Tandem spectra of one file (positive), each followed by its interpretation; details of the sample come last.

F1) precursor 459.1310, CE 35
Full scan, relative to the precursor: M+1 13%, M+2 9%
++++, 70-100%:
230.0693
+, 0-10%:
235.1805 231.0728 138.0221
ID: Tentative composition C12H31N2O12S2+. Confidence 0.83. Retention 12.8 min.
Assigned peaks: 138.0221: C3H8NO3S+ | 230.0693: C6H16NO6S+

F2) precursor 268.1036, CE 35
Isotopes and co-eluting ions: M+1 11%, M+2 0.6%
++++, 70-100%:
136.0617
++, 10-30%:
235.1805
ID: [M+H]+ of C10H13N5O4; a weak lead is Adenosine, Nc1ncnc2c1ncn2C1OC(CO)C(O)C1O or something close to it. Confidence 0.57. Retention 10.5 min.
Assigned peaks: 136.0617: C5H6N5+
Chance of each structure for C10H13N5O4 [M+H]+: Adenosine, Nc1ncnc2c1ncn2C1OC(CO)C(O)C1O, p=26% | something else, p=74%

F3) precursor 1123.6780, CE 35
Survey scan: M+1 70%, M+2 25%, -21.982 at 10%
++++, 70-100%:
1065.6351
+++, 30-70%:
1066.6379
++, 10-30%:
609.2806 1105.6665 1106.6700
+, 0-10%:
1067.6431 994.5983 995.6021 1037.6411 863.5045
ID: Tentative composition C60H92N8NaO11+. Confidence 0.59. Retention 13.3 min.
Assigned peaks: 994.5983: C54H81N7NaO9+ | 1065.6351: C57H86N8NaO10+ (loss of C3H6O) | 1105.6665: C60H90N8NaO10+ (loss of H2O)
Chance of each structure for C60H92N8O11 [M+Na]+: Aureobasidin A, CCC(C)C1NC(=O)C2CCCN2C(=O)C(Cc2ccccc2)N(C)C(=O)C(Cc2ccccc2)NC(=O)C(C(C)C)N(C)C(=O)C(C(C)CC)OC(=O)C(C(C)(C)O)N(C)C(=O)C(CC(C)C)NC(=O)C(C(C)C)N(C)C1=O, p=29% | something else, p=71%

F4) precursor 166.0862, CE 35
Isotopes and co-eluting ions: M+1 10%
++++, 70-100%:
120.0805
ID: C9H11NO2, seen as [M+H]+; assigned to Phenylalanine, NC(Cc1ccccc1)C(=O)O. Likely class: Carboxylic acids and derivatives. Confidence 0.93. Retention 9.8 min.
Assigned peaks: 120.0805: C8H10N+ phenylalanine immonium
Chance of each structure for C9H11NO2 [M+H]+: Phenylalanine, NC(Cc1ccccc1)C(=O)O, p=93% | something else, p=7%

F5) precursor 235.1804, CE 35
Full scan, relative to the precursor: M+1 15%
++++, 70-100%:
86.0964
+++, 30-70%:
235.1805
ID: C14H23N2O+; most likely C14H22N2O as [M+H]+. No structure assigned. This scan alone may not settle the call. Confidence 0.86. Retention 7.8 min.
Assigned peaks: 86.0964: C5H12N+ | 235.1805: C14H23N2O+ precursor

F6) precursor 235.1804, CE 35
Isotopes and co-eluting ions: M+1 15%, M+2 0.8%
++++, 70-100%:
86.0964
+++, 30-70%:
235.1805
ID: C14H23N2O+; most likely C14H22N2O as [M+H]+. No structure assigned. This scan alone may not settle the call. Confidence 0.86. Retention 6.7 min.
Assigned peaks: 86.0964: C5H12N+ | 235.1805: C14H23N2O+ precursor

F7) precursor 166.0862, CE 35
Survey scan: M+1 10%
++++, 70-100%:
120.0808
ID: C9H11NO2, seen as [M+H]+; assigned to Phenylalanine, NC(Cc1ccccc1)C(=O)O. Likely class: Carboxylic acids and derivatives. Confidence 0.93. Retention 9.7 min.
Assigned peaks: 120.0808: C8H10N+ phenylalanine immonium
Chance of each structure for C9H11NO2 [M+H]+: Phenylalanine, NC(Cc1ccccc1)C(=O)O, p=93% | something else, p=7%

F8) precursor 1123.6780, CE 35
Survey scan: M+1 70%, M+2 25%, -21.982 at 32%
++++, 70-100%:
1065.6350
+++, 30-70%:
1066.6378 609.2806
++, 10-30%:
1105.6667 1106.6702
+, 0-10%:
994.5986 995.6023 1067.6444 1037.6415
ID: Tentative composition C60H92N8NaO11+. Confidence 0.59. Retention 7.4 min.
Assigned peaks: 1065.6350: C57H86N8NaO10+ (loss of C3H6O) | 1067.6444: C60H87N6O11+ (loss of H5N2Na) | 1105.6667: C60H90N8NaO10+ (loss of H2O)
Chance of each structure for C60H92N8O11 [M+Na]+: Aureobasidin A, CCC(C)C1NC(=O)C2CCCN2C(=O)C(Cc2ccccc2)N(C)C(=O)C(Cc2ccccc2)NC(=O)C(C(C)C)N(C)C(=O)C(C(C)CC)OC(=O)C(C(C)(C)O)N(C)C(=O)C(CC(C)C)NC(=O)C(C(C)C)N(C)C1=O, p=29% | something else, p=71%

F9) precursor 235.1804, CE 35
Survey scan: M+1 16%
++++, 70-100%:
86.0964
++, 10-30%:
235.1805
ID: C14H23N2O+; most likely C14H22N2O as [M+H]+. No structure assigned. This scan alone may not settle the call. Confidence 0.86. Retention 6.8 min.
Assigned peaks: 86.0964: C5H12N+ | 235.1805: C14H23N2O+ precursor

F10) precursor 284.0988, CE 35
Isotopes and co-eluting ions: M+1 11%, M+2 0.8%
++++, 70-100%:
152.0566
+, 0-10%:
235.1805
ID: C10H14N5O5+; most likely C10H13N5O5 as [M+H]+. No structure assigned. Confidence 0.97. Retention 10.9 min.
Assigned peaks: 152.0566: C5H6N5O+
Chance of each structure for C10H13N5O5 [M+H]+: Guanosine, Nc1nc2c(ncn2C2OC(CO)C(O)C2O)c(=O)[nH]1, p=18% | 9-pentofuranosyl-9H-purin-6-amine 1-oxide, N=c1c2ncn(C3OC(CO)C(O)C3O)c2ncn1O, p=6% | Crotonoside, Nc1nc(O)nc2c1ncn2C1OC(CO)C(O)C1O, p=5% | something else, p=71%

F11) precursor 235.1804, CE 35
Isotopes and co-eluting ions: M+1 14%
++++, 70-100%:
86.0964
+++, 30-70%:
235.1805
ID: C14H23N2O+; most likely C14H22N2O as [M+H]+. No structure assigned. Confidence 0.87. Retention 10.1 min.
Assigned peaks: 86.0964: C5H12N+ | 235.1805: C14H23N2O+ precursor

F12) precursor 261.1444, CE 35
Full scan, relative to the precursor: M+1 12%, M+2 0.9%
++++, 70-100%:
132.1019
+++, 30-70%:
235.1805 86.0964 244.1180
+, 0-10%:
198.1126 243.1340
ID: [M+H]+ of C11H20N2O5; a weak lead is gamma-Glutamylleucine, CC(C)CC(NC(=O)CCC(N)C(=O)O)C(=O)O or something close to it. Confidence 0.65. Retention 10.8 min.
Assigned peaks: 86.0964: C5H12N+ | 132.1019: C6H14NO2+ | 198.1126: C10H16NO3+ (loss of CH5NO2) | 243.1340: C11H19N2O4+ (loss of H2O) | 244.1180: C11H18NO5+ (loss of NH3)
Chance of each structure for C11H20N2O5 [M+H]+: gamma-Glutamylleucine, CC(C)CC(NC(=O)CCC(N)C(=O)O)C(=O)O, p=23% | gamma-Glu-Ile, CCC(C)C(NC(=O)CCC(N)C(=O)O)C(=O)O, p=12% | something else, p=65%

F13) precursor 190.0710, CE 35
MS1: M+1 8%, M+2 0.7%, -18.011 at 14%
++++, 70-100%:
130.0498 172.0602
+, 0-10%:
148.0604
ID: [M+H]+ of C7H11NO5; a weak lead is N-acetyl-dl-glutamic acid, CC(=O)NC(CCC(=O)O)C(=O)O or something close to it. Confidence 0.64. Retention 5.6 min.
Assigned peaks: 130.0498: C5H8NO3+ (loss of C2H4O2) | 148.0604: C5H10NO4+ (loss of C2H2O) | 172.0602: C7H10NO4+ (loss of H2O)
Chance of each structure for C7H11NO5 [M+H]+: N-acetyl-dl-glutamic acid, CC(=O)NC(CCC(=O)O)C(=O)O, p=48% | something else, p=52%

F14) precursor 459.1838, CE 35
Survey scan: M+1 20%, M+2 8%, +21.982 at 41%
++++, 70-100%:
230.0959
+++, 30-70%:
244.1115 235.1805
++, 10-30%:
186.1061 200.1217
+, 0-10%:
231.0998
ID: Likely Ergothioneine, C[N+](C)(C)C(Cc1cnc([S-])[nH]1)C(=O)O (C9H15N3O2S, [2M+H]+). This ion alone may not settle the call. Confidence 0.76. Retention 13.9 min.
Assigned peaks: 186.1061: C8H16N3S+ | 200.1217: C9H18N3S+ | 235.1805: C14H23N2O+

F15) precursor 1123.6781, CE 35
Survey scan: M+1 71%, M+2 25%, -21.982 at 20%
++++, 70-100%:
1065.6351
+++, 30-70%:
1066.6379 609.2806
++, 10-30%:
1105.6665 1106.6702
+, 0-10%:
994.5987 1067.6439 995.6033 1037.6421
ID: Tentative composition C60H92N8NaO11+. Confidence 0.59. Retention 6.0 min.
Assigned peaks: 1065.6351: C57H86N8NaO10+ (loss of C3H6O) | 1105.6665: C60H90N8NaO10+ (loss of H2O)
Chance of each structure for C60H92N8O11 [M+Na]+: Aureobasidin A, CCC(C)C1NC(=O)C2CCCN2C(=O)C(Cc2ccccc2)N(C)C(=O)C(Cc2ccccc2)NC(=O)C(C(C)C)N(C)C(=O)C(C(C)CC)OC(=O)C(C(C)(C)O)N(C)C(=O)C(CC(C)C)NC(=O)C(C(C)C)N(C)C1=O, p=29% | something else, p=71%

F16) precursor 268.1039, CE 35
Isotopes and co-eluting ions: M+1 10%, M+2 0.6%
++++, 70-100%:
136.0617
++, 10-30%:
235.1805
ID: [M+H]+ of C10H13N5O4; a weak lead is Adenosine, Nc1ncnc2c1ncn2C1OC(CO)C(O)C1O or something close to it. Confidence 0.57. Retention 10.3 min.
Assigned peaks: 136.0617: C5H6N5+
Chance of each structure for C10H13N5O4 [M+H]+: Adenosine, Nc1ncnc2c1ncn2C1OC(CO)C(O)C1O, p=26% | something else, p=74%

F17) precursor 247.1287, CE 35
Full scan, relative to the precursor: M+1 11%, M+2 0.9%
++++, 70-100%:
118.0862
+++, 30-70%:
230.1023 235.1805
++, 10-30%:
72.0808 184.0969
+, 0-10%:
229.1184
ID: [M+H]+ of C10H18N2O5; best candidate, uncertain: gamma-glutamylvaline, CC(C)C(NC(=O)CCC(N)C(=O)O)C(=O)O. Confidence 0.52. Retention 11.8 min.
Assigned peaks: 72.0808: C4H10N+ | 118.0862: C5H12NO2+ | 184.0969: C9H14NO3+ (loss of CH5NO2) | 229.1184: C10H17N2O4+ (loss of H2O) | 230.1023: C10H16NO5+ (loss of NH3)
Chance of each structure for C10H18N2O5 [M+H]+: gamma-glutamylvaline, CC(C)C(NC(=O)CCC(N)C(=O)O)C(=O)O, p=52% | 2-amino-5-[[(1S)-1-carboxybutyl]amino]-5-oxopentanoic acid, CCCC(NC(=O)CCC(N)C(=O)O)C(=O)O, p=8% | something else, p=40%

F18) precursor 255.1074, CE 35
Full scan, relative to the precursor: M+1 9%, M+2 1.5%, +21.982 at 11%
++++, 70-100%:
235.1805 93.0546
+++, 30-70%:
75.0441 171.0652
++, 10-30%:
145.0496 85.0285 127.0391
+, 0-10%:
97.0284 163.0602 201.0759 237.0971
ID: C9H19O8+; most likely C9H18O8 as [M+H]+. No structure assigned. Confidence 1.00. Retention 12.4 min.
Assigned peaks: 75.0441: C3H7O2+ | 85.0285: C4H5O2+ | 93.0546: C3H9O3+ | 97.0284: C5H5O2+ | 127.0391: C6H7O3+ | 145.0496: C6H9O4+ | 163.0602: C6H11O5+ (loss of C3H8O3) | 171.0652: C8H11O4+ (loss of CH8O4) | 201.0759: C9H13O5+ (loss of 3 H2O) | 237.0971: C9H17O7+ (loss of H2O)
Chance of each structure for C9H18O8 [M+H]+: OCC(O)COC1OC(CO)C(O)C(O)C1O, p=28% | 2-(alpha-galactosyl)glycerol, OCC(CO)OC1OC(CO)C(O)C(O)C1O, p=18% | 3-(2,3-dihydroxypropoxy)-6-(hydroxymethyl)oxane-2,4,5-triol, OCC(O)COC1C(O)OC(CO)C(O)C1O, p=14% | O=C(CC(O)OCC(O)CO)OCC(O)CO, p=3% | 6-(2,3-dihydroxypropoxymethyl)oxane-2,3,4,5-tetrol, OCC(O)COCC1OC(O)C(O)C(O)C1O, p=3% | something else, p=34%

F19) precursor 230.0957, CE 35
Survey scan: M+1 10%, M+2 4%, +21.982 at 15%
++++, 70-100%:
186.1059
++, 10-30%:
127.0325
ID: The ion is C9H16N3O2S+. Confidence 1.00. Retention 13.7 min.
Assigned peaks: 127.0325: C5H7N2S+ | 186.1059: C8H16N3S+ (loss of CO2)

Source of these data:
Organism listed for the study: Synechocystis sp. PCC 6803
Instrument: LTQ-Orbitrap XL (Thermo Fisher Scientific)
This injection: organism: Synechocystis sp. PCC 6803; strain: PCC 6803
Study: Synechocystis sp. metabolite analysis
Accession: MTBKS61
